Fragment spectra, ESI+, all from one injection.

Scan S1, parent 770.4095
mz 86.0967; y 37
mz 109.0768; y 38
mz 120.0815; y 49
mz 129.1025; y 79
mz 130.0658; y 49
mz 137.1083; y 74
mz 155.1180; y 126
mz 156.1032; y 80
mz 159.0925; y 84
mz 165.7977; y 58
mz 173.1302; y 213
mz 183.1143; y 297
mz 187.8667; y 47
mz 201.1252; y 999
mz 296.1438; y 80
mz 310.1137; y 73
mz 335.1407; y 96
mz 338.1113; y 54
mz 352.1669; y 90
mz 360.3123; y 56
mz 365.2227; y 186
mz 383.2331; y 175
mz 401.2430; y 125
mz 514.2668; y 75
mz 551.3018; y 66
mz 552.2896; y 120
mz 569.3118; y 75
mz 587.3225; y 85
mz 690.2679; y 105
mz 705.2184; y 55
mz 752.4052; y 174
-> Tentative composition C38H56N7O10+. tR 270 s.
Peak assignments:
- 569.3118 C33H45O8+
- 401.2430 C23H33N2O4+
- 383.2331 C23H31N2O3+
- 365.2227 C23H29N2O2+
- 335.1407 C8H23N4O10+
- 296.1438 C22H18N+
- 201.1252 C12H15N3+•
- 159.0925 C10H11N2+
- 155.1180 C8H15N2O+
- 137.1083 C8H13N2+
- 130.0658 C9H8N+
- 129.1025 C6H13N2O+
- 120.0815 C8H10N+

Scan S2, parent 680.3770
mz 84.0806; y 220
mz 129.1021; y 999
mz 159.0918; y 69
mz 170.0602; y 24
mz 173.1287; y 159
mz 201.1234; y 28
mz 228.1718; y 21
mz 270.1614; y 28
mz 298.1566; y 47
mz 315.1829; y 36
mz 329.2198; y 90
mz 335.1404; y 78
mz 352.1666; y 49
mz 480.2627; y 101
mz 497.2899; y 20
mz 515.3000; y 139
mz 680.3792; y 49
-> Tentative composition C35H50N7O7+. Another ion of the same compound would help confirm this. tR 272 s.
Peak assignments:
- 680.3792 C35H50N7O7+ (precursor)
- 352.1666 C20H22N3O3+
- 335.1404 C20H19N2O3+
- 173.1287 C8H17N2O2+
- 159.0918 C10H11N2+
- 129.1021 C6H13N2O+
- 84.0806 C5H10N+

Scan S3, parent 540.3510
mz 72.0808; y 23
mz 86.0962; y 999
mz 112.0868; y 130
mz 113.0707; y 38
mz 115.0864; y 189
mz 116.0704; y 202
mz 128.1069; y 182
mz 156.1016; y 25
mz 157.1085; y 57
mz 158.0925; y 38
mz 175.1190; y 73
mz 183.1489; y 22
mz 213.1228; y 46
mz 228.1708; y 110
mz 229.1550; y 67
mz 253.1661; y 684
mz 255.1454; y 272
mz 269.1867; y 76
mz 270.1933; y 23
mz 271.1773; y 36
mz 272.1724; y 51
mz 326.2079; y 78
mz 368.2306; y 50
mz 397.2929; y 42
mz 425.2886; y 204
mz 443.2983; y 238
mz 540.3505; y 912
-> Ion C25H46N7O6+, likely [M+H]+ of C25H45N7O6; structure open. tR 273 s.
Peak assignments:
- 540.3505 C25H46N7O6+ (precursor)
- 443.2983 C20H39N6O5+ (C5H7NO lost)
- 397.2929 C19H37N6O3+ (C6H9NO3 lost)
- 326.2079 C16H28N3O4+
- 272.1724 C11H22N5O3+
- 269.1867 C14H25N2O3+
- 255.1454 C11H19N4O3+
- 253.1661 C12H21N4O2+
- 229.1550 C11H21N2O3+
- 228.1708 C11H22N3O2+
- 213.1228 C10H17N2O3+
- 175.1190 C6H15N4O2+
- 157.1085 C6H13N4O+
- 128.1069 C7H14NO+
- 116.0704 C5H10NO2+
- 115.0864 C5H11N2O+
- 112.0868 C5H10N3+
- 86.0962 C5H12N+
Ranked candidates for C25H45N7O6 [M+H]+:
- CCOC(=O)C1(NC(=O)C(C)NC(=O)C(CCCN=C(N)N)NC(=O)C(N)CC(C)C)CCCC1C(C)=O, p=14%
- CCOC(=O)C1(N(C(C)=O)C(=O)C(C)NC(=O)C(CCCN=C(N)N)NC(=O)C(N)CC(C)C)CCCC1, p=6%
- something else, p=80%

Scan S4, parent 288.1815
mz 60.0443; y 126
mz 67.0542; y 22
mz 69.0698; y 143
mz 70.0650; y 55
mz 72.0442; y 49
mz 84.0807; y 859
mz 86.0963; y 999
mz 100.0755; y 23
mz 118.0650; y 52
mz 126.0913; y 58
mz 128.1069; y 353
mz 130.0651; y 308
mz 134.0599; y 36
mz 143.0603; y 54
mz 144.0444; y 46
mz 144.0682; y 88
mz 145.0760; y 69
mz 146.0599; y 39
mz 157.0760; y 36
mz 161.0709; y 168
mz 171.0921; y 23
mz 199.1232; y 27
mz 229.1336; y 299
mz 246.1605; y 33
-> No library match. Candidate ion formulas, none certain: C14H26NO5+ (72% of fragment height). By mass alone: 145.0760 C9H9N2+, 143.0603 C9H7N2+, 128.1069 C7H14NO+, 126.0913 C7H12NO+, 86.0963 C5H12N+, 84.0807 C5H10N+, 70.0650 C4H8N+, 69.0698 C5H9+, 60.0443 C2H6NO+. Often a marker: 86.0963 (leucine or isoleucine immonium), 84.0807 (lysine or pipecolate immonium); isomers are possible. tR 274 s.

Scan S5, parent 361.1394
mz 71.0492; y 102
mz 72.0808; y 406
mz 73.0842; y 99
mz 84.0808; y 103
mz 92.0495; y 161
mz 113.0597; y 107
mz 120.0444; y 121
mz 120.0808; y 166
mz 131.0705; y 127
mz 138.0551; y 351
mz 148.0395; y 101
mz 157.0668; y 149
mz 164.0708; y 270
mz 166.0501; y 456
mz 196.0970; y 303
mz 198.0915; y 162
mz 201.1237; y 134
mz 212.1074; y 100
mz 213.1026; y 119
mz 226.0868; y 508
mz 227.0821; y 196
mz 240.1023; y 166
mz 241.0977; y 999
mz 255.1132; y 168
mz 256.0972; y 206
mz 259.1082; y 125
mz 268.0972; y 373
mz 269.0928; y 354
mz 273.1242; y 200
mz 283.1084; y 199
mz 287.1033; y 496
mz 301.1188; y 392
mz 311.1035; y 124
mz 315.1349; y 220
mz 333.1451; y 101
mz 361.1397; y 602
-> Ion C18H21N2O6+, likely [M+H]+ of C18H20N2O6; structure open. tR 274 s.
Peak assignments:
- 361.1397 C18H21N2O6+ (precursor)
- 333.1451 C17H21N2O5+ (CO lost)
- 315.1349 C17H19N2O4+ (CH2O2 lost)
- 311.1035 C17H15N2O4+ (CH6O2 lost)
- 301.1188 C16H17N2O4+ (C2H4O2 lost)
- 287.1033 C15H15N2O4+ (C3H6O2 lost)
- 283.1084 C16H15N2O3+ (C2H6O3 lost)
- 273.1242 C15H17N2O3+ (C3H4O3 lost)
- 269.0928 C15H13N2O3+ (C3H8O3 lost)
- 268.0972 C16H14NO3+ (C2H7NO3 lost)
- 259.1082 C14H15N2O3+ (C4H6O3 lost)
- 256.0972 C15H14NO3+ (C3H7NO3 lost)
- 255.1132 C15H15N2O2+ (C3H6O4 lost)
- 241.0977 C14H13N2O2+ (C4H8O4 lost)
- 240.1023 C15H14NO2+ (C3H7NO4 lost)
- 227.0821 C13H11N2O2+ (C5H10O4 lost)
- 226.0868 C14H12NO2+ (C4H9NO4 lost)
- 213.1026 C13H13N2O+ (C5H8O5 lost)
- 212.1074 C14H14NO+ (C4H7NO5 lost)
- 198.0915 C13H12NO+ (C5H9NO5 lost)
- 196.0970 C10H14NO3+ (C8H7NO3 lost)
- 166.0501 C8H8NO3+ (C10H13NO3 lost)
- 164.0708 C9H10NO2+ (C9H11NO4 lost)
- 148.0395 C8H6NO2+
- 138.0551 C7H8NO2+
- 131.0705 C6H11O3+
- 120.0808 C8H10N+
- 120.0444 C7H6NO+
- 113.0597 C6H9O2+
- 92.0495 C6H6N+
- 84.0808 C5H10N+
- 72.0808 C4H10N+
- 71.0492 C4H7O+

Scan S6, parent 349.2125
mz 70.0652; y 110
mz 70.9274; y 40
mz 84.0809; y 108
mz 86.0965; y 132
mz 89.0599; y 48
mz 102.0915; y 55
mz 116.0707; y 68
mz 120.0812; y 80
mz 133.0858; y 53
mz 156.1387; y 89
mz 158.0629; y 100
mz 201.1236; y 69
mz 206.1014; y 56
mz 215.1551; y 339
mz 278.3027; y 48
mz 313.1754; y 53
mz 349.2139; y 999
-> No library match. Candidate ion formulas, none certain: C19H29N2O4+ (74% of fragment height). The first would be C19H28N2O4 as [M+H]+. Assuming C19H29N2O4+: main product ions: 215.1551 C14H19N2+, 201.1236 C9H17N2O3+, 156.1387 C9H18NO+, 120.0812 C8H10N+, 116.0707 C5H10NO2+, 102.0915 C5H12NO+, 86.0965 C5H12N+, 84.0809 C5H10N+, 70.0652 C4H8N+. tR 274 s.

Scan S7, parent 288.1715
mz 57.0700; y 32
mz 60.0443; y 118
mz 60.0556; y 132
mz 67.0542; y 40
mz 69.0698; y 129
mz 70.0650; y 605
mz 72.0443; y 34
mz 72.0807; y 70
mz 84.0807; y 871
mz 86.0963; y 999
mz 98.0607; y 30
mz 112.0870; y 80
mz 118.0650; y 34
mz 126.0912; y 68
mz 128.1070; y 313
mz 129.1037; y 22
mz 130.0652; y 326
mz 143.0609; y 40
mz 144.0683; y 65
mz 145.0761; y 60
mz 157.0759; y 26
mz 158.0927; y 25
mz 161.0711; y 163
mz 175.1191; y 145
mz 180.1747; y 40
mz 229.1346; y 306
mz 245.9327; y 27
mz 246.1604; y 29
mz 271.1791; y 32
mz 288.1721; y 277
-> Ion C16H22N3O2+, likely [M+H]+ of C16H21N3O2; structure open. tR 275 s.
Peak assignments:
- 288.1721 C16H22N3O2+ (precursor)
- 229.1346 C14H17N2O+ (C2H5NO lost)
- 161.0711 C9H9N2O+ (C7H13NO lost)
- 145.0761 C9H9N2+ (C7H13NO2 lost)
- 130.0652 C9H8N+ (C7H14N2O2 lost)
- 128.1070 C7H14NO+ (C9H8N2O lost)
- 126.0912 C7H12NO+ (C9H10N2O lost)
- 112.0870 C5H10N3+ (C11H12O2 lost)
- 86.0963 C5H12N+
- 84.0807 C5H10N+
- 72.0807 C4H10N+
- 70.0650 C4H8N+
- 69.0698 C5H9+
- 67.0542 C5H7+
- 60.0443 C2H6NO+

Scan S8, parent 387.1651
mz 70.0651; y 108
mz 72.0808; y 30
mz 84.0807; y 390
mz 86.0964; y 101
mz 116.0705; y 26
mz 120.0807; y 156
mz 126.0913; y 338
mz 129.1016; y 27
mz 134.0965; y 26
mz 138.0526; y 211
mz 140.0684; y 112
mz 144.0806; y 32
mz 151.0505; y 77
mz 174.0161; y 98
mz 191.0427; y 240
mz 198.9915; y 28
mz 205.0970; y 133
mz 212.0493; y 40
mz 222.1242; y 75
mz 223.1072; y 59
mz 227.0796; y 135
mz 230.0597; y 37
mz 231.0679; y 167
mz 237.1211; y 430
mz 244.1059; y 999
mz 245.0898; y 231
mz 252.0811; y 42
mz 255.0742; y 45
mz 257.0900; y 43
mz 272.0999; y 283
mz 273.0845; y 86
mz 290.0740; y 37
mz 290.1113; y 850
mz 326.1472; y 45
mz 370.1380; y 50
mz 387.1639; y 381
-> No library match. Candidate ion formulas, none certain: C17H24N4NaO5+ (100% of fragment height). By mass alone: 126.0913 C7H12NO+, 120.0807 C8H10N+, 86.0964 C5H12N+, 84.0807 C5H10N+, 70.0651 C4H8N+. Often a marker: 120.0807 (phenylalanine immonium), 84.0807 (lysine or pipecolate immonium); isomers are possible. tR 275 s.

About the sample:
Species: Streptomyces coelicolor
Mass spectrometer: Orbitrap ID-X
Extract: butanol
Method: Orbitrap ID-X LC-MS/MS
Dataset: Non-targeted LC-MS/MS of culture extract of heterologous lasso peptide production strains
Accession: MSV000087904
